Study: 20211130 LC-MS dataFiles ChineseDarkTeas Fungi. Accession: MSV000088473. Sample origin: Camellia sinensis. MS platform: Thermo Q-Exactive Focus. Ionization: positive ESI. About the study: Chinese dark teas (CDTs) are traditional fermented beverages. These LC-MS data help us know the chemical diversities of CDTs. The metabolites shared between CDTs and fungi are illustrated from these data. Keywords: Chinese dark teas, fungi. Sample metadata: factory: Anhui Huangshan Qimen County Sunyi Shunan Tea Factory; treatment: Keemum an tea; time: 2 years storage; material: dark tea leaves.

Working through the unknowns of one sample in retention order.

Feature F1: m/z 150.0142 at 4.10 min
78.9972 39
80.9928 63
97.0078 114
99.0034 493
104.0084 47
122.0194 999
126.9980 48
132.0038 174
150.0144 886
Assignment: Losses from the precursor: H2O to 132.0038, CO to 122.0194.

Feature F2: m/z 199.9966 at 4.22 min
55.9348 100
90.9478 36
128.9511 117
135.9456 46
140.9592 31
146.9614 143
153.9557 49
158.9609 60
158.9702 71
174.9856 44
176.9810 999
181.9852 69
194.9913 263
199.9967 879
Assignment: Likely inorganic or metal-containing ion. Estimated probability 0.80.

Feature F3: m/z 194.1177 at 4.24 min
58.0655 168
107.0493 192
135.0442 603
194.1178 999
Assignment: Ion C11H16NO2+, likely [M]+ of C11H16NO2; structure open. Estimated probability 0.88.
Fragment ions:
m/z 194.1178 C11H16NO2+ (precursor)
m/z 135.0442 C8H7O2+ loss of C3H9N
m/z 107.0493 C7H7O+ loss of C4H9NO
m/z 58.0655 C3H8N+ loss of C8H8O2
Candidates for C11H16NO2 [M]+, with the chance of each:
(4-carboxyphenyl)methyl-trimethylazanium, C[N+](C)(C)Cc1ccc(C(=O)O)cc1 (0.52)
(3-carboxyphenyl)methyl-trimethylazanium, C[N+](C)(C)Cc1cccc(C(=O)O)c1 (0.06)
none of these (0.42)

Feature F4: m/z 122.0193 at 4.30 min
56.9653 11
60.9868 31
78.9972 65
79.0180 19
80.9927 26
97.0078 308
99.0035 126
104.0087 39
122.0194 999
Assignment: Losses from the precursor: H2O to 104.0087.

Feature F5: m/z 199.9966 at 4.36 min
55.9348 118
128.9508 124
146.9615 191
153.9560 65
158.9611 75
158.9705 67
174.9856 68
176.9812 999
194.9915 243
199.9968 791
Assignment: Likely inorganic or metal-containing ion. Estimated probability 0.80.

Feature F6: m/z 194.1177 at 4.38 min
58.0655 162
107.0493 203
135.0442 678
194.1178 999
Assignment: Ion C11H16NO2+, likely [M]+ of C11H16NO2; structure open. Estimated probability 0.88.
Fragment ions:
m/z 194.1178 C11H16NO2+ (precursor)
m/z 135.0442 C8H7O2+ loss of C3H9N
m/z 107.0493 C7H7O+ loss of C4H9NO
m/z 58.0655 C3H8N+ loss of C8H8O2
Candidates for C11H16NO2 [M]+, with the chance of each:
(4-carboxyphenyl)methyl-trimethylazanium, C[N+](C)(C)Cc1ccc(C(=O)O)cc1 (0.53)
(3-carboxyphenyl)methyl-trimethylazanium, C[N+](C)(C)Cc1cccc(C(=O)O)c1 (0.06)
none of these (0.41)

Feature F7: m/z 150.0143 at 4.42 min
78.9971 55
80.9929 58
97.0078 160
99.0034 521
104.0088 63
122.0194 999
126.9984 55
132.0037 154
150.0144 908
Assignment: Losses from the precursor: H2O to 132.0037, CO to 122.0194.

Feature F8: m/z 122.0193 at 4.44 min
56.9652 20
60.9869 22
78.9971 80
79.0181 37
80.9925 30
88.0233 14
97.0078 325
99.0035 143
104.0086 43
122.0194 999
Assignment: Losses from the precursor: H2O to 104.0086.

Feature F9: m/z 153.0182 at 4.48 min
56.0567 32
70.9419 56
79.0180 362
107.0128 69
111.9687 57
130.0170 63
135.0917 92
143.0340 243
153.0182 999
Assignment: [M+H-H2O]+ of C7H6O5, probably Gallic acid, O=C(O)c1cc(O)c(O)c(O)c1.

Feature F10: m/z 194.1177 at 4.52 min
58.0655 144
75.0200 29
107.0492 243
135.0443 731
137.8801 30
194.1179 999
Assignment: Ion C11H16NO2+, likely [M]+ of C11H16NO2; structure open. Estimated probability 0.87.
Fragment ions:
m/z 194.1179 C11H16NO2+ (precursor)
m/z 135.0443 C8H7O2+ loss of C3H9N
m/z 107.0492 C7H7O+ loss of C4H9NO
m/z 58.0655 C3H8N+ loss of C8H8O2
Candidates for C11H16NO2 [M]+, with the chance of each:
(4-carboxyphenyl)methyl-trimethylazanium, C[N+](C)(C)Cc1ccc(C(=O)O)cc1 (0.52)
(3-carboxyphenyl)methyl-trimethylazanium, C[N+](C)(C)Cc1cccc(C(=O)O)c1 (0.06)
none of these (0.42)

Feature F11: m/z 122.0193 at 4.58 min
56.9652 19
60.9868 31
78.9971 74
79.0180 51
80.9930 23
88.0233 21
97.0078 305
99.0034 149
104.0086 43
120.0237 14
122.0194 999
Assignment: Losses from the precursor: H2O to 104.0086.

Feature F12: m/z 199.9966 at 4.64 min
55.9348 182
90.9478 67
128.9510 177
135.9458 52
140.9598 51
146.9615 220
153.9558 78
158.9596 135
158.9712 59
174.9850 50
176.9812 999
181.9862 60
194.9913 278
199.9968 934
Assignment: Likely inorganic or metal-containing ion. Estimated probability 0.80.

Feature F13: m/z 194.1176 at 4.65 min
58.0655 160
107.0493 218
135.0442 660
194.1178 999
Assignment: Ion C11H16NO2+, likely [M]+ of C11H16NO2; structure open. Estimated probability 0.88.
Fragment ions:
m/z 194.1178 C11H16NO2+ (precursor)
m/z 135.0442 C8H7O2+ loss of C3H9N
m/z 107.0493 C7H7O+ loss of C4H9NO
m/z 58.0655 C3H8N+ loss of C8H8O2
Candidates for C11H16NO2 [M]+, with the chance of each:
(4-carboxyphenyl)methyl-trimethylazanium, C[N+](C)(C)Cc1ccc(C(=O)O)cc1 (0.52)
(3-carboxyphenyl)methyl-trimethylazanium, C[N+](C)(C)Cc1cccc(C(=O)O)c1 (0.06)
none of these (0.42)

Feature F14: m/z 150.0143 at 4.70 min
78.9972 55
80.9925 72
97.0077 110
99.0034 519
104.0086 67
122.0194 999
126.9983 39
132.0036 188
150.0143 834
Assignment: Losses from the precursor: H2O to 132.0036, CO to 122.0194.

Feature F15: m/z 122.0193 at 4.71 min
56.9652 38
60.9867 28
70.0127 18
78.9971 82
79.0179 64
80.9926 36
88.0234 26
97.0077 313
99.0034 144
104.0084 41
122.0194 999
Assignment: Losses from the precursor: H2O to 104.0084.

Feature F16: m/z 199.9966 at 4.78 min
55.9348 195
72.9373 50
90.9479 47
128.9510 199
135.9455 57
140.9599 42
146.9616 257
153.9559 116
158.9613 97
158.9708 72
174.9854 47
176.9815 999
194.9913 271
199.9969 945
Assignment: Likely inorganic or metal-containing ion. Estimated probability 0.80.

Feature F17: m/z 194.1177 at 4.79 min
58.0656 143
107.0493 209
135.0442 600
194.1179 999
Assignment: Ion C11H16NO2+, likely [M]+ of C11H16NO2; structure open. Estimated probability 0.88.
Fragment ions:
m/z 194.1179 C11H16NO2+ (precursor)
m/z 135.0442 C8H7O2+ loss of C3H9N
m/z 107.0493 C7H7O+ loss of C4H9NO
m/z 58.0656 C3H8N+ loss of C8H8O2
Candidates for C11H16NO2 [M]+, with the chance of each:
(4-carboxyphenyl)methyl-trimethylazanium, C[N+](C)(C)Cc1ccc(C(=O)O)cc1 (0.52)
(3-carboxyphenyl)methyl-trimethylazanium, C[N+](C)(C)Cc1cccc(C(=O)O)c1 (0.06)
none of these (0.42)

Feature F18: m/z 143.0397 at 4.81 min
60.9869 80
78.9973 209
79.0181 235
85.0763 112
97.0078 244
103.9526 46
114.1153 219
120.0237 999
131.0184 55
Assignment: No confident match or formula.

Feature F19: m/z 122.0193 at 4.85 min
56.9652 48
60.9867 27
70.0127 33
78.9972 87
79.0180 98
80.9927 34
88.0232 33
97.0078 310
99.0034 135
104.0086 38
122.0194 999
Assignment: Losses from the precursor: H2O to 104.0086.

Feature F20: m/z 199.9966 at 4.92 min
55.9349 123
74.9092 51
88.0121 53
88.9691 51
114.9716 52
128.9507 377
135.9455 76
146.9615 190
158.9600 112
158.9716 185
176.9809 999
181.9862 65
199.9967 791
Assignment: Likely inorganic or metal-containing ion. Estimated probability 0.80.

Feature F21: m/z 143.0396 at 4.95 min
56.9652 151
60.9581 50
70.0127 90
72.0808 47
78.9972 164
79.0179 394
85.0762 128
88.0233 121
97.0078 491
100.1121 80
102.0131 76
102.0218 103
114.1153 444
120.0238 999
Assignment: Unknown.

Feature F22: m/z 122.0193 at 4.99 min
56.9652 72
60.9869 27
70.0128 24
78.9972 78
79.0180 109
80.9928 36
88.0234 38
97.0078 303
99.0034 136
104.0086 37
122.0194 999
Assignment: Losses from the precursor: H2O to 104.0086.

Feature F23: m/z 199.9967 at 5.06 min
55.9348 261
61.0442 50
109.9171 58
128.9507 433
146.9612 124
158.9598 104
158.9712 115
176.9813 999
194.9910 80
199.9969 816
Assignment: Likely inorganic or metal-containing ion. Estimated probability 0.80.

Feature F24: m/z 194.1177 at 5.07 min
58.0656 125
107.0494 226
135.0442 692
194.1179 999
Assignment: Ion C11H16NO2+, likely [M]+ of C11H16NO2; structure open. Estimated probability 0.88.
Fragment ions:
m/z 194.1179 C11H16NO2+ (precursor)
m/z 135.0442 C8H7O2+ loss of C3H9N
m/z 107.0494 C7H7O+ loss of C4H9NO
m/z 58.0656 C3H8N+ loss of C8H8O2
Candidates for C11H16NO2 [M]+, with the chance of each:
(4-carboxyphenyl)methyl-trimethylazanium, C[N+](C)(C)Cc1ccc(C(=O)O)cc1 (0.52)
(3-carboxyphenyl)methyl-trimethylazanium, C[N+](C)(C)Cc1cccc(C(=O)O)c1 (0.06)
none of these (0.42)

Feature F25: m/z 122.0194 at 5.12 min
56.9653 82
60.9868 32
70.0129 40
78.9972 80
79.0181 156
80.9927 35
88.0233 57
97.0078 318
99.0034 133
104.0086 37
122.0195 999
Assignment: Losses from the precursor: H2O to 104.0086.

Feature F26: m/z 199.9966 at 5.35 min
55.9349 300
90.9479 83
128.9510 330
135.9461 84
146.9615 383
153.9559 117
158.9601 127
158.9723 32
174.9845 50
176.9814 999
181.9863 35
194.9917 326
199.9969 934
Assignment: Likely inorganic or metal-containing ion. Estimated probability 0.80.

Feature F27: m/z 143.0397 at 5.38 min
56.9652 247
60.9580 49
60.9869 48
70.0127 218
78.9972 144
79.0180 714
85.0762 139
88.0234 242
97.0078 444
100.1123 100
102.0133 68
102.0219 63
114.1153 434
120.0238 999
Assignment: Unassigned.

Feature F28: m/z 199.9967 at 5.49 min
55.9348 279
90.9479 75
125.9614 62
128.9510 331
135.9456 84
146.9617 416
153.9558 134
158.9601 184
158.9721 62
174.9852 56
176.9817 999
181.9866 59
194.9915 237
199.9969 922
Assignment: Likely inorganic or metal-containing ion. Estimated probability 0.80.

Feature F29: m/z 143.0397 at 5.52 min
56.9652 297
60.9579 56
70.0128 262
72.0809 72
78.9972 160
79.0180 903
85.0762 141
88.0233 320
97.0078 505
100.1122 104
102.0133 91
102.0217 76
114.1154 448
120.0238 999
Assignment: Not annotated.
